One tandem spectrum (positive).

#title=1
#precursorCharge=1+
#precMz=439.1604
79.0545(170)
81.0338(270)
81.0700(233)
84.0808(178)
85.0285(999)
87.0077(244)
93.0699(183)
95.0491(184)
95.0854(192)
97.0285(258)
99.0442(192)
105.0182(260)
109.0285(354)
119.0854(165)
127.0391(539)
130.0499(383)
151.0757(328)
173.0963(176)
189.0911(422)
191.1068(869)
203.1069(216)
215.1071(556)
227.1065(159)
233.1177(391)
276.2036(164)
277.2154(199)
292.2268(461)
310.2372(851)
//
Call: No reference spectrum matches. No formula scored well. By mass alone: 151.0757 C9H11O2+, 130.0499 C5H8NO3+, 127.0391 C6H7O3+, 119.0854 C9H11+, 109.0285 C6H5O2+, 105.0182 C3H5O4+, 99.0442 C5H7O2+, 97.0285 C5H5O2+, 95.0854 C7H11+, 95.0491 C6H7O+, 93.0699 C7H9+, 87.0077 C3H3O3+, 85.0285 C4H5O2+, 84.0808 C5H10N+, 81.0700 C6H9+, 81.0338 C5H5O+, 79.0545 C6H7+. Eluted at 545 s.

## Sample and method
Source: Solanum lycopersicum
Acquired on: Q Exactive
Sample: extract: methanol-water (1:1); method: Scherzo column, positive ESI, Q Exactive; material: Seedling; time: 24h
Project: Tomato Endophyte Positive Mode
Repository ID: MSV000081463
